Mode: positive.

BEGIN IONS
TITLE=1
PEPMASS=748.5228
184.0717 5 C5H15NO4P+
313.2713 9 C19H37O3+
330.2801 1
359.2559 7 C23H35O3+
361.2722 8 C23H37O3+
388.2568 4
390.2741 5 C20H41NO4P+
599.4984 100 C39H67O4+
607.5048 7
740.5179 81
748.5206 44 C43H75NO7P+ (precursor)
END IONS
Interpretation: Ion formula probably C43H75NO7P+. Class: Glycerophospholipids. This scan alone may not settle the call. RT = 6.5 min

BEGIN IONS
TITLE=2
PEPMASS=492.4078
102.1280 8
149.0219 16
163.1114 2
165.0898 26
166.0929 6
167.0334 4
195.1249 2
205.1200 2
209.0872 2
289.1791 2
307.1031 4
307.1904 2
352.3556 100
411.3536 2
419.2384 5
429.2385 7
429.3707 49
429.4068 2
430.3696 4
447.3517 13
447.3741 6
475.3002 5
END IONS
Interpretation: Precursor loses C2H7N to 447.3517. Small ions: 102.1280 C6H16N+. No confident formula. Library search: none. RT = 5.4 min

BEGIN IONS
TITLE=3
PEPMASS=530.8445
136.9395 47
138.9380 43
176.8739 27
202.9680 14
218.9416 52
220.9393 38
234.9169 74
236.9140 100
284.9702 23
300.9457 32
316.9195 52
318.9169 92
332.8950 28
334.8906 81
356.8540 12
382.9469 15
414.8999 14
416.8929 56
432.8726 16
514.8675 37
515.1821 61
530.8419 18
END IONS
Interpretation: Reads as inorganic or metal-containing ion. RT = 0.4 min

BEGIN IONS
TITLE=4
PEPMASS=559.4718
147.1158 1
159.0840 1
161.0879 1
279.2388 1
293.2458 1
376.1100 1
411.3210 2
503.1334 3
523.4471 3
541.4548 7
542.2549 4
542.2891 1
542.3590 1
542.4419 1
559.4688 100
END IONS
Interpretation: Ion formula probably C36H63O4+. RT = 3.0 min

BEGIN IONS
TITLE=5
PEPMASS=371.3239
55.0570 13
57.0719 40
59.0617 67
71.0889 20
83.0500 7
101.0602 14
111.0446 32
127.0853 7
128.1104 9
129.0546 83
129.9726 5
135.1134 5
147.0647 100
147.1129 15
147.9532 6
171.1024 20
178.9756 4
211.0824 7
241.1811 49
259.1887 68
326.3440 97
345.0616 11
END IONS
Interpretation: Small ions: 129.0546 C6H9O3+, 111.0446 C6H7O2+, 101.0602 C5H9O2+. No confident formula. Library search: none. RT = 4.2 min

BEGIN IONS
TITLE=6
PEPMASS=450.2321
127.0744 1
155.0692 26 C8H11O3+
173.0802 6 C8H13O4+
186.9939 9
202.9682 12
217.1063 4 C10H17O5+
268.8292 3
268.9958 5
284.9713 25
292.8742 5
345.1537 1
366.9730 2
389.1807 6 C18H29O9+ (C2H7NO lost)
433.2056 100 C20H33O10+ (NH3 lost)
450.2303 35 C20H36NO10+ (precursor)
END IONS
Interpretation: [M+NH4]+ of C20H32O10, probably 1,4,7,14,17,20-hexaoxacyclohexacosane-8,13,21,26-tetrone, O=C1CCCCC(=O)OCCOCCOC(=O)CCCCC(=O)OCCOCCO1. RT = 0.4 min.
Ranked candidates for C20H32O10 [M+NH4]+: 1,4,7,14,17,20-hexaoxacyclohexacosane-8,13,21,26-tetrone, O=C1CCCCC(=O)OCCOCCOC(=O)CCCCC(=O)OCCOCCO1: 0.71 | something else: 0.29

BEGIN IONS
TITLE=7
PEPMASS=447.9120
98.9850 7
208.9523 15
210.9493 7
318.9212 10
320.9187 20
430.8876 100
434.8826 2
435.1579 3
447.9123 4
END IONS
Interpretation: Reads as inorganic or metal-containing ion. RT = 0.8 min

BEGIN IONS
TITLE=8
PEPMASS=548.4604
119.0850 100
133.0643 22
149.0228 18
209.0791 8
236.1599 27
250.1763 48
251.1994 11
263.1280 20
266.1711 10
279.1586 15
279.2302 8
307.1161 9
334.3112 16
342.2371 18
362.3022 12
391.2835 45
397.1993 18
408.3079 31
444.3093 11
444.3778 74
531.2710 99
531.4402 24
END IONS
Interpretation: Small ions: 119.0850 C9H11+. No confident formula. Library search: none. RT = 3.4 min

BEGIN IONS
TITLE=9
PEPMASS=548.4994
107.0499 8 C7H7O+
121.0646 1
149.0597 38 C9H9O2+
163.1114 6 C11H15O+
167.0701 20 C9H11O3+
205.1219 3
219.1739 3
419.3515 84 C27H47O3+
475.4139 100 C31H55O3+ (C4H11N lost)
531.4753 12 C35H63O3+ (NH3 lost)
548.5024 66 C35H66NO3+ (precursor)
END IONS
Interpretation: Likely Irganox 1076, CCCCCCCCCCCCCCCCCCOC(=O)CCc1cc(C(C)(C)C)c(O)c(C(C)(C)C)c1 or a close isomer (C35H62O3, [M+NH4]+). Class: Fatty Acyls. RT = 8.2 min.
Ranked candidates for C35H62O3 [M+NH4]+: Irganox 1076, CCCCCCCCCCCCCCCCCCOC(=O)CCc1cc(C(C)(C)C)c(O)c(C(C)(C)C)c1: 0.77 | octadecyl 3-(2,3-ditert-butyl-4-hydroxyphenyl)propanoate, CCCCCCCCCCCCCCCCCCOC(=O)CCc1ccc(O)c(C(C)(C)C)c1C(C)(C)C: 0.03 | something else: 0.20

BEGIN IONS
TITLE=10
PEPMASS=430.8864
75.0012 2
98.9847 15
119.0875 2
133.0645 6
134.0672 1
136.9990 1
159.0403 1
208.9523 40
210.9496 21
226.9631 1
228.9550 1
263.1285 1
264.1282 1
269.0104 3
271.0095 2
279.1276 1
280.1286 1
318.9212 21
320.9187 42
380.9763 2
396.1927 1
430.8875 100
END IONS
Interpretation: Reads as inorganic or metal-containing ion. RT = 0.8 min

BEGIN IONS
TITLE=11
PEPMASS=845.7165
184.0719 25 C9H12O4+•
774.6317 45
786.5899 1
787.5914 6
787.6624 100 C46H91O9+ (C2H6N2 lost)
845.7128 23 C48H97N2O9+ (precursor)
END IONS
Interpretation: A weak lead: HexCer 42:1;O3, C48H93NO9, [M+NH4]+. RT = 8.0 min

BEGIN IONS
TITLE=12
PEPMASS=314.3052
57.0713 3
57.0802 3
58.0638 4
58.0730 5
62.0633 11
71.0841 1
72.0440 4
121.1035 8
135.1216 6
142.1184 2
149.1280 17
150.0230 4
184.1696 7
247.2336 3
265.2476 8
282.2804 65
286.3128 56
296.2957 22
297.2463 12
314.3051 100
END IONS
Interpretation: Ion C19H40NO2+, likely [M+H]+ of C19H39NO2; structure open. RT = 2.9 min

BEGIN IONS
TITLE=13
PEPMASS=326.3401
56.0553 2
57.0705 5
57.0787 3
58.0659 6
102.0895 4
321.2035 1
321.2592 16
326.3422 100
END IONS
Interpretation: Small ions: 58.0659 C3H8N+, 57.0705 C4H9+. No confident formula. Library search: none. RT = 2.4 min

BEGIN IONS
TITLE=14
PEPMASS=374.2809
149.1358 2
161.1323 6 C12H17+
170.1531 2
175.1492 1
189.1640 2
197.1254 3
252.2374 2
284.2924 100 C18H38NO+ (C4H3K lost)
296.3285 3
301.2826 14
314.3418 7
319.2978 20 C22H39O+ (H2KN lost)
324.3213 3
336.3252 30
342.3011 2
342.3366 23
374.2773 2 C22H41KNO+ (precursor)
END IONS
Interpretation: Ion formula probably C22H41KNO+. Another ion of the same compound would help confirm this. RT = 3.9 min

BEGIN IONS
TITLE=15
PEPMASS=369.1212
59.0593 1
119.0841 18 C9H11+
133.0674 5
135.1172 1
152.0632 9
153.0664 11 C5H14O3P+
168.0546 4
228.0898 2
229.1017 2
233.0335 13
251.0461 7 C12H12O4P+
310.2787 3
327.0761 100 C18H16O4P+ (C3H6 lost)
334.2796 1
369.1242 50 C21H22O4P+ (precursor)
END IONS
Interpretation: [M+H]+ of C21H21O4P; a weak lead is diphenyl (4-propan-2-ylphenyl) phosphate, CC(C)c1ccc(OP(=O)(Oc2ccccc2)Oc2ccccc2)cc1 or something close to it. Class: Organic phosphoric acids and derivatives. RT = 1.4 min.
Ranked candidates for C21H21O4P [M+H]+: 2-Isopropylphenyl diphenyl phosphate, CC(C)c1ccccc1OP(=O)(Oc1ccccc1)Oc1ccccc1: 0.30 | diphenyl (4-propan-2-ylphenyl) phosphate, CC(C)c1ccc(OP(=O)(Oc2ccccc2)Oc2ccccc2)cc1: 0.19 | diphenyl (3-propan-2-ylphenyl) phosphate, CC(C)c1cccc(OP(=O)(Oc2ccccc2)Oc2ccccc2)c1: 0.03 | something else: 0.48

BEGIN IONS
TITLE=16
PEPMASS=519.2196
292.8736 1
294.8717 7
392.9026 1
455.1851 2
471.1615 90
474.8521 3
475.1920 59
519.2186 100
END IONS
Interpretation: Formula candidates: C27H35O10+ 0.21. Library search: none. RT = 0.4 min

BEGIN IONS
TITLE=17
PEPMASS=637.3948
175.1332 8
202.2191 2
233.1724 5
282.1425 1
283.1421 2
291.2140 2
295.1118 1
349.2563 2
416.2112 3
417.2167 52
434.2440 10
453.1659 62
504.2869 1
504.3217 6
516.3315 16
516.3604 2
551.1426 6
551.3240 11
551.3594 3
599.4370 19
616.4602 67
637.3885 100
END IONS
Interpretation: Ion formula probably C30H62KO11+. Another ion of the same compound would help confirm this. Much of the strong signal is not assigned to this ion. RT = 0.6 min

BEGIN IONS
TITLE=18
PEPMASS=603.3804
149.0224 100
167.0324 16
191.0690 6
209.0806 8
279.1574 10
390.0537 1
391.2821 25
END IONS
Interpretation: Formula candidates: C35H56O6P+ 0.29. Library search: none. RT = 7.4 min

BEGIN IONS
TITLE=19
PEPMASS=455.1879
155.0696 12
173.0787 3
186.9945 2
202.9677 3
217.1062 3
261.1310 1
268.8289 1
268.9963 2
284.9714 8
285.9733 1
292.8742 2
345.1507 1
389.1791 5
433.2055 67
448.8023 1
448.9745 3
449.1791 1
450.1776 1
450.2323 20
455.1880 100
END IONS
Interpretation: Composition C20H32NaO10+; not identified further. Another ion of the same compound would help confirm this. RT = 0.4 min

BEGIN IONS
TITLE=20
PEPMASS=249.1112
69.0336 6 C4H5O+
133.0648 100 C9H9O+
234.1432 15
249.1111 20 C14H17O4+ (precursor)
END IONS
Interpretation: Ion formula probably C14H17O4+. RT = 1.3 min

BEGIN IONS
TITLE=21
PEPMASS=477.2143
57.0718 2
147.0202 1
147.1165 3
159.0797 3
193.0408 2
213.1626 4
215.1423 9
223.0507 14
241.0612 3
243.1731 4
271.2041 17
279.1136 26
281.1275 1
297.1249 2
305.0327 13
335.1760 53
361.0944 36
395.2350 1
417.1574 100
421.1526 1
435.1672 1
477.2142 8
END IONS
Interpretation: Formula candidates: C22H39O7P2+ 0.09. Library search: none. RT = 4.6 min

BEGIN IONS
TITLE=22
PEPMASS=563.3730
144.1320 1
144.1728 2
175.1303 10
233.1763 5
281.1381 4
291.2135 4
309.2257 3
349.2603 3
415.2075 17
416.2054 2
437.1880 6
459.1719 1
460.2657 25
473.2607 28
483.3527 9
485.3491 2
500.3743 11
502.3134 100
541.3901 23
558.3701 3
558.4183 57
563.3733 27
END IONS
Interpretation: Ion formula probably C27H56NaO10+. Another ion of the same compound would help confirm this. RT = 0.6 min

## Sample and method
Sample origin: Homo sapiens
Material: plasma
Project: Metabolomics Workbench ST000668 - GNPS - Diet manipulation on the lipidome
